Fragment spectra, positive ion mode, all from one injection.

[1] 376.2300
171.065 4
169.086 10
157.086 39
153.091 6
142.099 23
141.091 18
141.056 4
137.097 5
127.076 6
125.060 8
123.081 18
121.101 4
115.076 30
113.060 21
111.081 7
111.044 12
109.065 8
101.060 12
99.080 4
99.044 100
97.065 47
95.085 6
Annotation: Formula candidates: C16H35NNaO7+, score 0.73. Top candidate: [M+Na]+ of C16H35NO7. If C16H35NNaO7+: fragment formulas: 171.065 C8H11O4+, 169.086 C9H13O3+, 157.086 C8H13O3+, 153.091 C9H13O2+, 141.091 C8H13O2+, 137.097 C9H13O+, 127.076 C7H11O2+, 125.060 C7H9O2+, 123.081 C8H11O+, 121.101 C9H13+, 115.076 C6H11O2+, 113.060 C6H9O2+, 111.081 C7H11O+, 111.044 C6H7O2+, 109.065 C7H9O+, 101.060 C5H9O2+, 99.080 C6H11O+, 99.044 C5H7O2+, 97.065 C6H9O+, 95.085 C7H11+. Observed at 116 s.

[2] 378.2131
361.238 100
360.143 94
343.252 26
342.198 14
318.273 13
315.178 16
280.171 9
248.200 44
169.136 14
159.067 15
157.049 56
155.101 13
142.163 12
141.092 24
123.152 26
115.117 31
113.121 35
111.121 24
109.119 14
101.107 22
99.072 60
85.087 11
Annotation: Fragments with one fitting formula: 141.092 C8H13O2+, 101.107 C5H13N2+. Observed at 121 s.

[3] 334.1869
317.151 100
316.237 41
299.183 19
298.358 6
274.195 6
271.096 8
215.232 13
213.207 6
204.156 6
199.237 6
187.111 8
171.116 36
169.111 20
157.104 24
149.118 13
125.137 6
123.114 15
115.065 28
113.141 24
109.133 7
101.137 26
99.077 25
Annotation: Best ion formula, uncertain: C15H28NO7+. This scan alone may not settle the call. Some main peaks are unassigned, so the spectrum may be mixed. Observed at 122 s.

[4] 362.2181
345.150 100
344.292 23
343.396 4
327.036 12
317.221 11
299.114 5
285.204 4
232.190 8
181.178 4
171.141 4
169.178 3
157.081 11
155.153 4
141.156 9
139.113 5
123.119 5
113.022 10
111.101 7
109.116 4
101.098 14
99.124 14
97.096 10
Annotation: The ion is C17H32NO7+. This scan alone may not settle the call. Some main peaks are unassigned, so the spectrum may be mixed. Observed at 123 s.

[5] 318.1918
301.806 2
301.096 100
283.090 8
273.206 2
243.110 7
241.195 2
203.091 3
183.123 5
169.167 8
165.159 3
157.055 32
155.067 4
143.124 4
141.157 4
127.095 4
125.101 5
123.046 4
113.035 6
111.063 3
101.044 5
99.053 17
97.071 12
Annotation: The ion is C15H28NO6+. This scan alone may not settle the call. Some main peaks are unassigned, so the spectrum may be mixed. Observed at 123 s.

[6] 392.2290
374.259 12
374.219 12 C18H32NO7+ (loss of H2O)
227.099 12
169.086 16 C9H13O3+
157.086 21 C8H13O3+
149.024 18 C8H5O3+
141.091 27 C8H13O2+
137.097 17 C9H13O+
131.070 23 C6H11O3+
127.076 25 C7H11O2+
123.081 44 C8H11O+
115.075 60 C6H11O2+
113.060 96 C6H9O2+
111.080 17 C7H11O+
111.045 20 C6H7O2+
109.065 24 C7H9O+
101.060 44 C5H9O2+
99.081 14 C6H11O+
99.044 100 C5H7O2+
97.065 90 C6H9O+
95.086 20 C7H11+
95.050 14 C6H7O+
Annotation: Best ion formula, uncertain: C18H34NO8+. Observed at 124 s.

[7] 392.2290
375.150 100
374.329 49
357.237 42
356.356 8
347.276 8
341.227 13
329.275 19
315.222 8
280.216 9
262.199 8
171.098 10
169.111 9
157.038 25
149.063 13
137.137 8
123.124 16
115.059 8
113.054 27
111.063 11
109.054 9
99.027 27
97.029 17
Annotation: Best ion formula, uncertain: C18H34NO8+. This scan alone may not settle the call. Some main peaks are unassigned, so the spectrum may be mixed. Observed at 125 s.

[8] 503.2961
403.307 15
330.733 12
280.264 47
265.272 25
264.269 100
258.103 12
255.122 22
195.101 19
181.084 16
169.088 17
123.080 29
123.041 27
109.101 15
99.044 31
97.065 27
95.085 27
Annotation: Formula candidates: C24H43N2O9+, score 0.12. Observed at 126 s.

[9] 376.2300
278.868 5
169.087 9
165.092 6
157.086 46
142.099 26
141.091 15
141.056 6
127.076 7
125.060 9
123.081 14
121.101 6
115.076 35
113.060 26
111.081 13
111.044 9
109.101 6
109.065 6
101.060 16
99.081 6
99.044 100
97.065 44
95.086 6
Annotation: Formula candidates: C16H35NNaO7+, score 0.73. Top candidate: [M+Na]+ of C16H35NO7. If C16H35NNaO7+: main product ions: 169.087 C9H13O3+, 165.092 C10H13O2+, 157.086 C8H13O3+, 141.091 C8H13O2+, 141.056 C7H9O3+, 127.076 C7H11O2+, 125.060 C7H9O2+, 123.081 C8H11O+, 121.101 C9H13+, 115.076 C6H11O2+, 113.060 C6H9O2+, 111.081 C7H11O+, 111.044 C6H7O2+, 109.101 C8H13+, 109.065 C7H9O+, 101.060 C5H9O2+, 99.081 C6H11O+, 99.044 C5H7O2+, 97.065 C6H9O+, 95.086 C7H11+. Observed at 130 s.

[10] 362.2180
262.869 9
221.091 10
181.121 9 C11H17O2+
169.086 14 C9H13O3+
157.086 26 C8H13O3+
141.091 13 C8H13O2+
139.075 14 C8H11O2+
137.097 12 C9H13O+
131.071 29 C6H11O3+
123.081 31 C8H11O+
115.075 36 C6H11O2+
113.060 65 C6H9O2+
111.081 26 C7H11O+
109.064 9 C7H9O+
101.936 7
101.060 48 C5H9O2+
99.044 100 C5H7O2+
97.065 79 C6H9O+
95.085 12 C7H11+
Annotation: Ion C17H32NO7+, likely [M+NH4]+ of C17H28O7; structure open. Observed at 135 s.

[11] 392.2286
320.246 13 C16H34NO5+ (loss of C2O3)
169.087 17 C9H13O3+
164.107 18 C10H14NO+
157.086 37 C8H13O3+
153.091 18 C9H13O2+
141.090 19 C8H13O2+
139.075 13 C8H11O2+
137.096 22 C9H13O+
131.071 28 C6H11O3+
127.076 23 C7H11O2+
125.060 25 C7H9O2+
123.081 44 C8H11O+
115.076 43 C6H11O2+
113.060 78 C6H9O2+
111.081 24 C7H11O+
111.044 15 C6H7O2+
109.065 17 C7H9O+
101.060 23 C5H9O2+
99.080 20 C6H11O+
99.044 100 C5H7O2+
97.065 78 C6H9O+
95.086 18 C7H11+
Annotation: Best ion formula, uncertain: C18H34NO8+. Observed at 137 s.

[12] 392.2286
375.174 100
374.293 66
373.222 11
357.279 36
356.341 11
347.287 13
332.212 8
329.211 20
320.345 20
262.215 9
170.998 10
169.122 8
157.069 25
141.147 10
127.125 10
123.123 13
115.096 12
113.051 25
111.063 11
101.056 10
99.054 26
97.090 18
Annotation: Best ion formula, uncertain: C18H34NO8+. This scan alone may not settle the call. Some main peaks are unassigned, so the spectrum may be mixed. Observed at 138 s.

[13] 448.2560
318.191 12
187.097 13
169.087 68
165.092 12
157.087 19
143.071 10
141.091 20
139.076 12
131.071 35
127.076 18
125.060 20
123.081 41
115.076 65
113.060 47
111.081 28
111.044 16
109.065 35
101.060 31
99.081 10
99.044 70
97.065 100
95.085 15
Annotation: Formula candidates: C21H38NO9+, score 0.41. Fragments with one fitting formula: 95.085 C7H11+. Observed at 139 s.

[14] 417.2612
401.225 100 C20H34FN2O3S+ (loss of CH4)
400.487 31
383.213 32
373.205 22
358.278 6 C20H37FNO3+ (loss of CHNS)
355.254 14
341.200 14
337.322 4
327.281 4 C19H36FN2O+ (loss of C2H2O2S)
295.268 4
169.147 5
167.112 5
157.040 9
155.039 5
153.123 4
141.108 5 C9H14F+
139.078 4
123.155 6
113.044 6
111.094 5
99.034 14 C4H4FN2+
97.045 7 C6H6F+
Annotation: Best ion formula, uncertain: C21H38FN2O3S+. This scan alone may not settle the call. Observed at 140 s.
Ranked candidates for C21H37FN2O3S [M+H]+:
  Trecetilide, CCN(CCCCCC(C)(C)F)CCCC(O)c1ccc(NS(C)(=O)=O)cc1 41%
  none of these 59%

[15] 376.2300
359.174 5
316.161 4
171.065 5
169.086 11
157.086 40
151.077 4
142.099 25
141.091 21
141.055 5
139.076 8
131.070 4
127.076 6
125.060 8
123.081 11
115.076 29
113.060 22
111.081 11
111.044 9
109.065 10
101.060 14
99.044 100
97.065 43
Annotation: Formula candidates: C16H35NNaO7+, score 0.72. Top candidate: [M+Na]+ of C16H35NO7. If C16H35NNaO7+: peaks explained: 171.065 C8H11O4+, 169.086 C9H13O3+, 157.086 C8H13O3+, 151.077 C9H11O2+, 141.091 C8H13O2+, 141.055 C7H9O3+, 139.076 C8H11O2+, 131.070 C6H11O3+, 127.076 C7H11O2+, 125.060 C7H9O2+, 123.081 C8H11O+, 115.076 C6H11O2+, 113.060 C6H9O2+, 111.081 C7H11O+, 111.044 C6H7O2+, 109.065 C7H9O+, 101.060 C5H9O2+, 99.044 C5H7O2+, 97.065 C6H9O+. Observed at 141 s.

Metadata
Mass spectrometer: LTQ Velos ETD
Sample: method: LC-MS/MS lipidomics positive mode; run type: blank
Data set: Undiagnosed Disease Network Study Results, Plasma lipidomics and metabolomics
